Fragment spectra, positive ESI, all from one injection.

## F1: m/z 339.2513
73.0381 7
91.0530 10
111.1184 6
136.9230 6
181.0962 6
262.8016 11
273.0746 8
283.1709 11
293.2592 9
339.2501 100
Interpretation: Not annotated.

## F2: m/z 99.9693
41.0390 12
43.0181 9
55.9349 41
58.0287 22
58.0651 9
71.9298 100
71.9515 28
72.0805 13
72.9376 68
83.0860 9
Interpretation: Unknown.

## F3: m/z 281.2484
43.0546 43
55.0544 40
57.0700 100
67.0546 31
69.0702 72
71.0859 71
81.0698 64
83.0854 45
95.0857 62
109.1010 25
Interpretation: Composition C18H33O2+; not identified further. A better scan would help confirm this.
Peak formulas, by exact mass: 43.0546 = C3H7+ | 55.0544 = C4H7+ | 57.0700 = C4H9+ | 67.0546 = C5H7+ | 69.0702 = C5H9+ | 71.0859 = C5H11+ | 81.0698 = C6H9+ | 83.0854 = C6H11+ | 95.0857 = C7H11+ | 109.1010 = C8H13+
Possible structures for C18H34O3 [M+H-H2O]+ (probability): 10-Oxooctadecanoic acid, CCCCCCCCC(=O)CCCCCCCCC(=O)O, p=0.30 | something else, p=0.70

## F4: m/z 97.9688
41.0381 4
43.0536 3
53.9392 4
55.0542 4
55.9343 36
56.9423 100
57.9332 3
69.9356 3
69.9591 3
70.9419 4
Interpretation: Reads as inorganic or metal-containing ion.

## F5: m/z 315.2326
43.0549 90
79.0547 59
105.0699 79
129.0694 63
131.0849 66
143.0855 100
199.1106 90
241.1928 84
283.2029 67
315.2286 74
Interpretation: Small ions: 143.0855 C11H11+, 131.0849 C10H11+, 129.0694 C10H9+, 105.0699 C8H9+, 79.0547 C6H7+.

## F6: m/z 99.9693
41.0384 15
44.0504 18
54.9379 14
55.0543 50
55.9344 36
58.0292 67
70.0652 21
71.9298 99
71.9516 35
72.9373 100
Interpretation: No annotation.

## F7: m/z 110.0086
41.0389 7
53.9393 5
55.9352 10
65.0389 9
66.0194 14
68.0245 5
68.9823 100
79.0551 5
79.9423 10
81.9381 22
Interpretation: Reads as inorganic or metal-containing ion.

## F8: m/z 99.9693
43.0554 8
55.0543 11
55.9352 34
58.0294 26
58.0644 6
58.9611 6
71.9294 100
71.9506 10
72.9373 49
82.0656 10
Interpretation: No confident match or formula.

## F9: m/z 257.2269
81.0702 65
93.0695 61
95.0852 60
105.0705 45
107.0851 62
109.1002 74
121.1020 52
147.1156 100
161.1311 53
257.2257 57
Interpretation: Small ions: 107.0851 C8H11+, 95.0852 C7H11+, 93.0695 C7H9+, 81.0702 C6H9+.

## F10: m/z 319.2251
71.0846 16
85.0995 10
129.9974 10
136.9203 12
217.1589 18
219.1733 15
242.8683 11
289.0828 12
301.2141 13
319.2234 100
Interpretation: Composition C18H32NaO3+; not identified further. This ion alone may not settle the call.

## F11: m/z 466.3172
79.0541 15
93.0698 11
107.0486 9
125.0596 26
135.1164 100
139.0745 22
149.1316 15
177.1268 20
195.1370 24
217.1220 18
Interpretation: C26H44NO6+; most likely C26H40O6 as [M+NH4]+. No structure assigned.
Peak formulas, by exact mass: 79.0541 = C6H7+ | 93.0698 = C7H9+ | 107.0486 = C7H7O+ | 125.0596 = C7H9O2+ | 135.1164 = C10H15+ | 139.0745 = C8H11O2+ | 149.1316 = C11H17+ | 177.1268 = C12H17O+ | 195.1370 = C12H19O2+ | 217.1220 = C14H17O2+

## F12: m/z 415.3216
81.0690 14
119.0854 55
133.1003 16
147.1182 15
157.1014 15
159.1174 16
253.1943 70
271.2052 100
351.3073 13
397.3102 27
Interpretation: C27H43O3+; most likely C27H42O3 as [M+H]+. No structure assigned. Likely class: Steroids and steroid derivatives.
Peak formulas, by exact mass: 81.0690 = C6H9+ | 119.0854 = C9H11+ | 133.1003 = C10H13+ | 157.1014 = C12H13+ | 159.1174 = C12H15+ | 253.1943 = C19H25+ | 271.2052 = C19H27O+ | 397.3102 = C27H41O2+ (H2O lost)
Possible structures for C27H42O3 [M+H]+ (probability): Pseudodiosgenin, CC1=C(CCC(C)CO)OC2CC3C4CC=C5CC(O)CCC5(C)C4CCC3(C)C12, p=0.29 | diosgenin, CC1CCC2(OC1)OC1CC3C4CC=C5CC(O)CCC5(C)C4CCC3(C)C1C2C, p=0.17 | CC(C)CCCC1C(=O)OCC23CCC4C(CC=C5CC(O)CCC54C)C2CCC13, p=0.14 | CC1CCC2(OC1)OC1CC3C4CC=C5CC(O)CCC5(C)C4CCC3C1(C)C2C, p=0.04 | something else, p=0.36

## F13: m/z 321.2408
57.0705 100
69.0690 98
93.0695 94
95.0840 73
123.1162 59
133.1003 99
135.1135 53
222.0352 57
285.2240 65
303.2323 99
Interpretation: Small ions: 123.1162 C9H15+, 93.0695 C7H9+.

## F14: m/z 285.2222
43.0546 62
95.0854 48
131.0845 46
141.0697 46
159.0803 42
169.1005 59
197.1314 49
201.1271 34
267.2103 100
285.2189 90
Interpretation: Mass differences fit H2O to 267.2103. Ranked ion formulas (unconfirmed): C20H29O+ (score 0.80, explains 69%). If C20H29O+: peaks explained: 267.2103 C20H27+, 201.1271 C14H17O+, 197.1314 C15H17+, 169.1005 C13H13+, 159.0803 C11H11O+, 141.0697 C11H9+, 131.0845 C10H11+, 95.0854 C7H11+, 43.0546 C3H7+.

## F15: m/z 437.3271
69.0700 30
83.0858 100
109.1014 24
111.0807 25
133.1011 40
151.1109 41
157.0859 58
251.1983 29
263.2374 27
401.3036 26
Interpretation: Ion formula probably C26H45O5+.
Peak formulas, by exact mass: 69.0700 = C5H9+ | 83.0858 = C6H11+ | 109.1014 = C8H13+ | 111.0807 = C7H11O+ | 133.1011 = C10H13+ | 151.1109 = C10H15O+ | 157.0859 = C8H13O3+ | 263.2374 = C18H31O+ | 401.3036 = C26H41O3+ (2 H2O lost)
Possible structures for C26H44O5 [M+H]+ (probability): Strasseriolide B, CC1=CC(C)CCC(O)C(C)=CC(C)CC(C)CCC(C(C)C(=O)O)OC(=O)C(C)C1, p=0.14 | something else, p=0.86

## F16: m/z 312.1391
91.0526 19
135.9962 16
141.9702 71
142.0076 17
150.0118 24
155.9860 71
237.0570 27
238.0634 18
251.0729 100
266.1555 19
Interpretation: Unknown.

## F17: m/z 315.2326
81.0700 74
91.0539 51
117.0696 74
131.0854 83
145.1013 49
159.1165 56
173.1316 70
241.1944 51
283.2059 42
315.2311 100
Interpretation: Tentatively the lipid FA 20:5;O methyl ester (C21H32O3, [M+H-H2O]+).
Peak formulas, by exact mass: 81.0700 = C6H9+ | 91.0539 = C7H7+ | 117.0696 = C9H9+ | 131.0854 = C10H11+ | 145.1013 = C11H13+ | 159.1165 = C12H15+ | 173.1316 = C13H17+ | 241.1944 = C18H25+ (C3H6O2 lost) | 283.2059 = C20H27O+ (CH4O lost) | 315.2311 = C21H31O2+ precursor

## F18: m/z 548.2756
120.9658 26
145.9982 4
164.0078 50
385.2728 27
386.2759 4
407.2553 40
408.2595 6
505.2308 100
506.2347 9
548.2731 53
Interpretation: Tentatively the lipid LPE 22:6 (C27H44NO7P, [M+Na]+).
Peak formulas, by exact mass: 145.9982 = C2H6NNaO3P+ | 164.0078 = C2H8NNaO4P+ | 385.2728 = C25H37O3+ | 505.2308 = C25H39NaO7P+ (C2H5N lost) | 548.2731 = C27H44NNaO7P+ precursor

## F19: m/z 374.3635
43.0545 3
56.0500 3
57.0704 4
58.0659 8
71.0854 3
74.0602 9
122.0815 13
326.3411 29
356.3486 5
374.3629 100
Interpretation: Tentatively N,N-bis(2-hydroxyethyl)octadecan-1-amine oxide, CCCCCCCCCCCCCCCCCC[N+]([O-])(CCO)CCO or a related isomer (C22H47NO3, [M+H]+). Likely class: Organonitrogen compounds.
Peak formulas, by exact mass: 43.0545 = C3H7+ | 56.0500 = C3H6N+ | 57.0704 = C4H9+ | 58.0659 = C3H8N+ | 71.0854 = C5H11+ | 74.0602 = C3H8NO+ | 122.0815 = C4H12NO3+ | 326.3411 = C21H44NO+ (CH4O2 lost) | 374.3629 = C22H48NO3+ precursor
Possible structures for C22H47NO3 [M+H]+ (probability): N,N-bis(2-hydroxyethyl)octadecan-1-amine oxide, CCCCCCCCCCCCCCCCCC[N+]([O-])(CCO)CCO, p=0.55 | something else, p=0.45

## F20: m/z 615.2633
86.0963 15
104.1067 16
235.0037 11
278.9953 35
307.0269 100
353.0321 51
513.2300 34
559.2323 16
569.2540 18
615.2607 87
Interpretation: Small ions: 104.1067 C5H14NO+, 86.0963 C5H12N+. Commonly read as 104.1067 (choline), though other structures fit.

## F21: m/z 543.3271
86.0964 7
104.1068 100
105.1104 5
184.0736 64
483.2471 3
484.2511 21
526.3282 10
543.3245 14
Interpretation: Small ions: 104.1068 C5H14NO+, 86.0964 C5H12N+. Commonly read as 104.1068 (choline), though other structures fit.

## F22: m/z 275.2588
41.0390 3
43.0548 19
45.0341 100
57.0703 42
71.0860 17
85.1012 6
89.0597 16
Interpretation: [M+H]+ of C16H34O3; probably 2-(2-dodecoxyethoxy)ethanol, CCCCCCCCCCCCOCCOCCO or a near isomer. Likely class: Organooxygen compounds.
Peak formulas, by exact mass: 43.0548 = C3H7+ | 45.0341 = C2H5O+ | 57.0703 = C4H9+ | 71.0860 = C5H11+ | 85.1012 = C6H13+
Possible structures for C16H34O3 [M+H]+ (probability): 2-(2-dodecoxyethoxy)ethanol, CCCCCCCCCCCCOCCOCCO, p=0.74 | something else, p=0.26

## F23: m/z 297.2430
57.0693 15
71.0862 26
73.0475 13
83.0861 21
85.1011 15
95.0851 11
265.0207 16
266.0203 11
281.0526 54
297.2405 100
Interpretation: Composition C18H33O3+; not identified further.

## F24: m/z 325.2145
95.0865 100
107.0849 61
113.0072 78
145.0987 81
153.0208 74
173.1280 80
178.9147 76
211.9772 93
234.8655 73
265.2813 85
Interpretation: Small ions: 107.0849 C8H11+.

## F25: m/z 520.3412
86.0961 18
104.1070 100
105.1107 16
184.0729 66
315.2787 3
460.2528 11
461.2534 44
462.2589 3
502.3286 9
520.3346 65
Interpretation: Small ions: 104.1070 C5H14NO+, 86.0961 C5H12N+. Commonly read as 104.1070 (choline), though other structures fit.

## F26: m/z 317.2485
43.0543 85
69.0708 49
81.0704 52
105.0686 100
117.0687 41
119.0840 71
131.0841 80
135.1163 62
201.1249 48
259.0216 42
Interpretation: Ion formula probably C21H33O2+.

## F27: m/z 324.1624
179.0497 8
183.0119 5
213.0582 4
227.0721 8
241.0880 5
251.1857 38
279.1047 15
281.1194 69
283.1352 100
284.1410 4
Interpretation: Likely iron adduct ion: FeC16H30NO2+.

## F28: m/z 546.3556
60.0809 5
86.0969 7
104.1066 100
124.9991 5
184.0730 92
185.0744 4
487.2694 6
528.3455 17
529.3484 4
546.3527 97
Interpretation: Likely the lipid LPC 20:3 (C28H52NO7P, [M+H]+).
Peak formulas, by exact mass: 60.0809 = C3H10N+ | 86.0969 = C5H12N+ | 104.1066 = C5H14NO+ | 124.9991 = C2H6O4P+ | 184.0730 = C5H15NO4P+ | 528.3455 = C28H51NO6P+ (H2O lost) | 546.3527 = C28H53NO7P+ precursor

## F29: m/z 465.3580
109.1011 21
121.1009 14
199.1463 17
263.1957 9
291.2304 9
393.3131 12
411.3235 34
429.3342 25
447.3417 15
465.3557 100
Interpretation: Composition C28H49O5+; not identified further.

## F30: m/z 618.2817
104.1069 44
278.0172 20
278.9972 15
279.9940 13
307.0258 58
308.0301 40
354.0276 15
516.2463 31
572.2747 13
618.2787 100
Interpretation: Mass differences fit CH2O2 to 572.2747. Small ions: 104.1069 C5H14NO+. Commonly read as 104.1069 (choline), though other structures fit.

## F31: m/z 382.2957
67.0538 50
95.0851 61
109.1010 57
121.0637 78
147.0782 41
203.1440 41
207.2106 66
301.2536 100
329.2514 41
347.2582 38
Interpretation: Ion formula probably C22H40NO4+.
Peak formulas, by exact mass: 67.0538 = C5H7+ | 95.0851 = C7H11+ | 109.1010 = C8H13+ | 121.0637 = C8H9O+ | 207.2106 = C15H27+ | 347.2582 = C22H35O3+ (H2O + NH3 lost)

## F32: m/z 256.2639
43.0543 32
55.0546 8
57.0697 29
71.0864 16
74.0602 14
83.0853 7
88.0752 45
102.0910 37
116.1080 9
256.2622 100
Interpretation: [M+H]+ of C16H33NO; probably Palmitamide, CCCCCCCCCCCCCCCC(N)=O or a near isomer. Likely class: Fatty Acyls.
Peak formulas, by exact mass: 43.0543 = C3H7+ | 55.0546 = C4H7+ | 57.0697 = C4H9+ | 71.0864 = C5H11+ | 74.0602 = C3H8NO+ | 83.0853 = C6H11+ | 88.0752 = C4H10NO+ | 102.0910 = C5H12NO+ | 256.2622 = C16H34NO+ precursor
Possible structures for C16H33NO [M+H]+ (probability): Palmitamide, CCCCCCCCCCCCCCCC(N)=O, p=0.83 | something else, p=0.17

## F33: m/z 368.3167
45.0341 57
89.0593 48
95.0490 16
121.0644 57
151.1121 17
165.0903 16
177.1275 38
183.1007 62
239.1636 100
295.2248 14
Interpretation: C22H42NO3+; most likely C22H38O3 as [M+NH4]+. No structure assigned.
Peak formulas, by exact mass: 45.0341 = C2H5O+ | 95.0490 = C6H7O+ | 121.0644 = C8H9O+ | 151.1121 = C10H15O+ | 165.0903 = C10H13O2+ | 177.1275 = C12H17O+ | 183.1007 = C10H15O3+ | 239.1636 = C14H23O3+

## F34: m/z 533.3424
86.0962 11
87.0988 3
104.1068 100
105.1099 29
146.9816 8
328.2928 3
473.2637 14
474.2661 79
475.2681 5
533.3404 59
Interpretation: Small ions: 104.1068 C5H14NO+, 86.0962 C5H12N+. Commonly read as 104.1068 (choline), though other structures fit.

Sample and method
Organism or sample type: Homo sapiens
Acquired on: 6545 Q-TOF LC/MS
Sample metadata: dose: 15 uL injection
Project: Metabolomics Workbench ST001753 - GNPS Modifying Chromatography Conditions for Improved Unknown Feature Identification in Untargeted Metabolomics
Keywords: GNPS
